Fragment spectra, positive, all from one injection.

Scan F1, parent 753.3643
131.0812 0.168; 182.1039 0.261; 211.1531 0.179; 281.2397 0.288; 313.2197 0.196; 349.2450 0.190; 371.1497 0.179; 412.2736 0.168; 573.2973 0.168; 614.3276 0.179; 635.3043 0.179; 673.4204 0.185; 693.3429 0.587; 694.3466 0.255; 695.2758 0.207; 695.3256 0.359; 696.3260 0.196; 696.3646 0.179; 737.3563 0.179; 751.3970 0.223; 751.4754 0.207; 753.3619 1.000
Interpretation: Best ion formula, uncertain: C36H58NaO15+. A better scan would help confirm this. Observed at 346 s.

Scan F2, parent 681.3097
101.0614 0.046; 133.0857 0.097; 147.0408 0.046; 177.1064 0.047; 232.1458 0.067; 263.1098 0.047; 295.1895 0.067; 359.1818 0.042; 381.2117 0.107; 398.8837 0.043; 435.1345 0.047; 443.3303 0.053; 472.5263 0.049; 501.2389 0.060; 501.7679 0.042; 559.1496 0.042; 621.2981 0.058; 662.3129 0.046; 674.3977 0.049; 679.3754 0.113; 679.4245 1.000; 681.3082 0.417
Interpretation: Best ion formula, uncertain: C32H50NaO14+. A better scan would help confirm this. Much of the strong signal is not assigned to this ion. Observed at 339 s.

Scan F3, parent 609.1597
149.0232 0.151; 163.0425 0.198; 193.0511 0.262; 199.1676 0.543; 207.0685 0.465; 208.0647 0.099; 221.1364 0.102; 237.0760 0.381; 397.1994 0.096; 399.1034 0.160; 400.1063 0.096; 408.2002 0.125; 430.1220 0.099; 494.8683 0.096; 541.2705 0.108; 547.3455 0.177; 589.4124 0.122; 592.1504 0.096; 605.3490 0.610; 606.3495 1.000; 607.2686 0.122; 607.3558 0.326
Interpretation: The ion is C31H29O13+. A better scan would help confirm this. Much of the strong signal is not assigned to this ion. Observed at 339 s.

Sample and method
Species: Homo sapiens
Instrument: maXis impact HD
Study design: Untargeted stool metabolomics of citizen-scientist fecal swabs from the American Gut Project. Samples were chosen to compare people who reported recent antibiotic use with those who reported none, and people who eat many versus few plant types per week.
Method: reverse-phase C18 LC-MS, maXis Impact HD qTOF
Extract: 90% ethanol-water
Material: stool (fecal swab)
Title: American Gut Phase 1 - Metabolomics
